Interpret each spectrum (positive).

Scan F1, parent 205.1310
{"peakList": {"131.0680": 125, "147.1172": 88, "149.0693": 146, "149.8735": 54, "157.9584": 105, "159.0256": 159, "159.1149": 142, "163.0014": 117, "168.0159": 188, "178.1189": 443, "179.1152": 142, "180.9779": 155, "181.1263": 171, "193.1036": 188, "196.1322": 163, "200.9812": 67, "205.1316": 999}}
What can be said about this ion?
Ion formula C10H18N2NaO+; adduct and structure open. This ion alone may not settle the call. tR 5.6 min.

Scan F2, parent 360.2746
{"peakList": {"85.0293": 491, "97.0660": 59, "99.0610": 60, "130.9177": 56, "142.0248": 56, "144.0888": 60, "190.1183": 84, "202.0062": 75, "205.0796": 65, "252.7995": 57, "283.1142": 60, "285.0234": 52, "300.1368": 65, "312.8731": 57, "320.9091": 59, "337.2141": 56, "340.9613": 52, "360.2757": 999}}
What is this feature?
Best ion formula, uncertain: C19H38NO5+. A better scan would help confirm this. tR 5.7 min.

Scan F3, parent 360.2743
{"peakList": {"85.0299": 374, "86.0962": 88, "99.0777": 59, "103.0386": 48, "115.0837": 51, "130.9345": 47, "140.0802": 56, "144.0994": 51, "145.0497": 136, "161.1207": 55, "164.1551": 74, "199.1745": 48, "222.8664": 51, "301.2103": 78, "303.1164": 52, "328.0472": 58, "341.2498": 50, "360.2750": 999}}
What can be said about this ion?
Best ion formula, uncertain: C19H38NO5+. tR 5.6 min.

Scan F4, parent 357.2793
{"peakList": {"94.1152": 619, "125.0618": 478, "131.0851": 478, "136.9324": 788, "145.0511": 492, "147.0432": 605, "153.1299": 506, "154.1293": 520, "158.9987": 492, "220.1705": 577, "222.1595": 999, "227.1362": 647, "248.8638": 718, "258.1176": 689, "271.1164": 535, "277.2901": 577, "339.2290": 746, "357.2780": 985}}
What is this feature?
Ion formula C24H37O2+; adduct and structure open. A better scan would help confirm this. Much of the strong signal is not assigned to this ion. tR 5.6 min.

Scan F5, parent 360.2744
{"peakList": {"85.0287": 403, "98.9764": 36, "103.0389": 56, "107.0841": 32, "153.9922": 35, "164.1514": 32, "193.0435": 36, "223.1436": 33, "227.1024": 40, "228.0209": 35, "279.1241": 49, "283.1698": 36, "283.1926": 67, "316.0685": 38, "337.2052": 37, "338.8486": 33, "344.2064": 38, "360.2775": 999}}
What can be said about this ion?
By mass alone: 103.0389 C4H7O3+, 85.0287 C4H5O2+. Formula: undetermined. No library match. tR 5.6 min.

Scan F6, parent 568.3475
{"peakList": {"159.1178": [105, "C12H15+"], "182.9855": 74, "213.1649": [150, "C16H21+"], "215.1769": 193, "300.2433": 105, "321.2617": 193, "339.2379": [90, "C16H35O7+"], "339.2711": 97, "340.2712": 132, "355.2613": 79, "356.2943": [999, "C24H38NO+"], "357.3003": 366, "374.3033": 166, "392.3239": 252, "409.1383": 76, "417.0603": 78, "508.2341": 76, "532.3236": 171}}
Annotation?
Likely formula C30H49NO9 ([M+H]+, ion C30H50NO9+). Likely class: Steroids and steroid derivatives. tR 5.6 min.
Chance of each structure for C30H49NO9 [M+H]+: CC(CCC(N)=O)C1CCC2C3CCC4CC(OC5OC(C(=O)O)C(O)C(O)C5O)CCC4(C)C3CC(O)C12C (in silico) 11% | other 89%

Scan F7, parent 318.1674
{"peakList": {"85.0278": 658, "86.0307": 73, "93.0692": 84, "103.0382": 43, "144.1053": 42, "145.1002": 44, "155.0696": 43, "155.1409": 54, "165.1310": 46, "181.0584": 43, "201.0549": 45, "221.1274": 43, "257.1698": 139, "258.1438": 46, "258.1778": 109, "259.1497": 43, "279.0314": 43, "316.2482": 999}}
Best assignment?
By mass alone: 93.0692 C7H9+, 85.0278 C4H5O2+. Formula: undetermined. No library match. tR 5.6 min.

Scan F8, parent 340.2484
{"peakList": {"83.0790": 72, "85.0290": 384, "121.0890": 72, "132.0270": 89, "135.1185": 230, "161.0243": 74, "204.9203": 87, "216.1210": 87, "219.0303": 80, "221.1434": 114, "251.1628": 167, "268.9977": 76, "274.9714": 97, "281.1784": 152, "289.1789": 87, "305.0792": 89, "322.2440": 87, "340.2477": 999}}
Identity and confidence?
Best ion formula, uncertain: C19H34NO4+. tR 5.6 min.

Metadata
Organism or sample type: Homo sapiens
MS platform: maXis 4G
Preparation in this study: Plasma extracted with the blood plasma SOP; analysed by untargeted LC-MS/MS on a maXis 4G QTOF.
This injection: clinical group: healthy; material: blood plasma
Project: Nobel twin study blood plasma
